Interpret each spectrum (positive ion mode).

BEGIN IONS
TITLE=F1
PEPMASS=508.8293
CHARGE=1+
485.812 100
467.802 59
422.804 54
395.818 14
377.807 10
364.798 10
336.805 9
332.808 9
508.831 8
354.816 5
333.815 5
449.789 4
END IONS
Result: Reads as inorganic or metal-containing ion. Estimated probability 0.80. Eluted at 25.1 min.

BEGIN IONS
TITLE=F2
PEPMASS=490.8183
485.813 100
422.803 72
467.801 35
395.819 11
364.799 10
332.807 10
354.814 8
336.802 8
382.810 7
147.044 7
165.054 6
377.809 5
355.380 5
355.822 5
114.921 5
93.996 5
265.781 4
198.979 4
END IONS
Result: Reads as inorganic or metal-containing ion. Estimated probability 0.80. Eluted at 23.7 min.

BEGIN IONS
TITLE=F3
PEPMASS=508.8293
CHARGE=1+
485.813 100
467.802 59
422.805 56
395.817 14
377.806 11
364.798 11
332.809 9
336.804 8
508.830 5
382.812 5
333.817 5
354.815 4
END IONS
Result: Reads as inorganic or metal-containing ion. Estimated probability 0.80. Eluted at 24.2 min.

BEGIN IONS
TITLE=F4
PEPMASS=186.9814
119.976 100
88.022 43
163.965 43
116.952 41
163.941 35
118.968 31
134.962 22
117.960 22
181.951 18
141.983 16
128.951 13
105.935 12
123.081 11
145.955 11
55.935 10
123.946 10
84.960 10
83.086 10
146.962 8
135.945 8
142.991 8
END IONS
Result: Reads as inorganic or metal-containing ion. Estimated probability 0.80. Eluted at 23.5 min.

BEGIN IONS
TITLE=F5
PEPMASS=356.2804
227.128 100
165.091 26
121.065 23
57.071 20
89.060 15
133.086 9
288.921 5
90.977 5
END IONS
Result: Likely CC(C)(C)CC(C)(C)c1ccc(OCCOCCOCCO)cc1 (C20H34O4, [M+NH4]+). Estimated probability 0.72. Eluted at 29.4 min.
Structure candidates for C20H34O4 [M+NH4]+, most likely first: CC(C)(C)CC(C)(C)c1ccc(OCCOCCOCCO)cc1 0.72; other 0.28
Peaks: 227.128 C12H19O4+ (piece *c1ccc(OCCOCCOCCO)cc1); 165.091 C10H13O2+; 121.065 C8H9O+; 57.071 C4H9+ (piece *C(C)(C)C)

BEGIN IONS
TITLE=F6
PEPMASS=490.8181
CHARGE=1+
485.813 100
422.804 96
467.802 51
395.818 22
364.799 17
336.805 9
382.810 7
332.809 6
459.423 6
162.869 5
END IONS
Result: Reads as inorganic or metal-containing ion. Estimated probability 0.80. Eluted at 22.7 min.

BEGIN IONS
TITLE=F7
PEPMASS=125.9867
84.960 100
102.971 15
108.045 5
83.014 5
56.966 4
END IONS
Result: Reads as calcium adduct ion (CaC3H4NO2+). Estimated probability 0.65. Eluted at 24.2 min.

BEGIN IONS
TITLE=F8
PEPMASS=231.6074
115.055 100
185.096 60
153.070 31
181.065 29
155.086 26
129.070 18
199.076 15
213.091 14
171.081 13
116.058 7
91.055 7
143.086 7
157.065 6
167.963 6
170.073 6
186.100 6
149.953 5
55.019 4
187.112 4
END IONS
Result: No confident match or formula. Eluted at 31.1 min.

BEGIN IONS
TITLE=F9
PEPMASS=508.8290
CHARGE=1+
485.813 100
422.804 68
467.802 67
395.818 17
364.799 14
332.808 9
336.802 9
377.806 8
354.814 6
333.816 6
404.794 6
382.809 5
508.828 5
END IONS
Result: Reads as inorganic or metal-containing ion. Estimated probability 0.80. Eluted at 25.9 min.

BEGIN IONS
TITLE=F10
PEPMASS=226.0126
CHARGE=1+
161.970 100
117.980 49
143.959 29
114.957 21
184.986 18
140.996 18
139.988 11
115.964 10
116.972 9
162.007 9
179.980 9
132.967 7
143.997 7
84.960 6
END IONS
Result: Reads as inorganic or metal-containing ion. Estimated probability 0.80. Eluted at 24.8 min.

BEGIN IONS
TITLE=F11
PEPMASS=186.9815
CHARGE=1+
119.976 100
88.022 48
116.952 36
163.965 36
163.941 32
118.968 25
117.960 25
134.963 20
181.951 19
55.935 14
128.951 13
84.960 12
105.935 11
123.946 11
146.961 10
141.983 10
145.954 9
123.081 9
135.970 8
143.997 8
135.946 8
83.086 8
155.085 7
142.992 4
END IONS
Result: Reads as inorganic or metal-containing ion. Estimated probability 0.80. Eluted at 24.0 min.

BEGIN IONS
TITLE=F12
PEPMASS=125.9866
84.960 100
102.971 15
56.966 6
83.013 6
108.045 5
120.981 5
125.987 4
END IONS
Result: Reads as calcium adduct ion (CaC3H4NO2+). Estimated probability 0.65. Eluted at 30.0 min.

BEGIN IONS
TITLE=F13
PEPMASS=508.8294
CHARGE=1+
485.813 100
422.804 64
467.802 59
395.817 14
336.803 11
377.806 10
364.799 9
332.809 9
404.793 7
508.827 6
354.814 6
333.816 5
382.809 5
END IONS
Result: Reads as inorganic or metal-containing ion. Estimated probability 0.80. Eluted at 23.1 min.

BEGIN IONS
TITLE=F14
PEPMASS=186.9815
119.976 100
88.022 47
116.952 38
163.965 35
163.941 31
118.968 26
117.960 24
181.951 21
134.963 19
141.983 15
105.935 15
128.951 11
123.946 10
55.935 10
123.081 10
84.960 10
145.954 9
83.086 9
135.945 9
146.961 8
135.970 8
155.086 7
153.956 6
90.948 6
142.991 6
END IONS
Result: Reads as inorganic or metal-containing ion. Estimated probability 0.80. Eluted at 23.1 min.

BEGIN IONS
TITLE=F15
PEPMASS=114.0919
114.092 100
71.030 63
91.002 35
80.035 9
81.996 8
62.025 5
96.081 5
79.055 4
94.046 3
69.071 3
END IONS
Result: Ion formula probably C6H12NO+. Eluted at 36.8 min.

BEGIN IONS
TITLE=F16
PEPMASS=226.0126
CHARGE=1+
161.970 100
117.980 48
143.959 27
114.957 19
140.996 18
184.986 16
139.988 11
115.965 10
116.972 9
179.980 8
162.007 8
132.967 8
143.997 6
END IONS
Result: Reads as inorganic or metal-containing ion. Estimated probability 0.80. Eluted at 24.1 min.

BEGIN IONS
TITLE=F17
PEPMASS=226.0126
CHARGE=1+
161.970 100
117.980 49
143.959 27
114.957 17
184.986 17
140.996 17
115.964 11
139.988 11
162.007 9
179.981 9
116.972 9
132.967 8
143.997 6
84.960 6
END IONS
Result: Reads as inorganic or metal-containing ion. Estimated probability 0.80. Eluted at 22.8 min.

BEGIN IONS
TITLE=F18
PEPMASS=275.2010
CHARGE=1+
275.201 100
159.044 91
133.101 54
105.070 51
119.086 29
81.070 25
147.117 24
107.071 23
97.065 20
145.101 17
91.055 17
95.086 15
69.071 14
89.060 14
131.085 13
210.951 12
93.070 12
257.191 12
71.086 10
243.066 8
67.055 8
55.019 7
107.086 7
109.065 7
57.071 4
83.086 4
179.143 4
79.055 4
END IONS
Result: Ion formula C18H27O2+; adduct and structure open. Estimated probability 1.00. Eluted at 33.6 min.
Peaks: 275.201 C18H27O2+ (precursor); 257.191 C18H25O+ (loss of H2O); 179.143 C12H19O+ (loss of C6H8O); 147.117 C11H15+; 145.101 C11H13+; 133.101 C10H13+; 131.085 C10H11+; 119.086 C9H11+; 109.065 C7H9O+; 107.086 C8H11+; 105.070 C8H9+; 97.065 C6H9O+; 95.086 C7H11+; 93.070 C7H9+; 91.055 C7H7+; 83.086 C6H11+; 81.070 C6H9+; 79.055 C6H7+; 71.086 C5H11+; 69.071 C5H9+; 67.055 C5H7+; 57.071 C4H9+; 55.019 C3H3O+

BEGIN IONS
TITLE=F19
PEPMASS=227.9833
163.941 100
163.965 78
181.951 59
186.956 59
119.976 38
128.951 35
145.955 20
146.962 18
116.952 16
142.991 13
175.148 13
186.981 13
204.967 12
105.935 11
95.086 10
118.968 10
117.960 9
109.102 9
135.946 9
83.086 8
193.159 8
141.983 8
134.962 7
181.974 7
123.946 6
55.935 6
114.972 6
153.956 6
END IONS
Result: Reads as inorganic or metal-containing ion. Estimated probability 0.80. Eluted at 23.3 min.

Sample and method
Source: Piper betle
Instrument: Q Exactive
Sample: material: stem
Dataset: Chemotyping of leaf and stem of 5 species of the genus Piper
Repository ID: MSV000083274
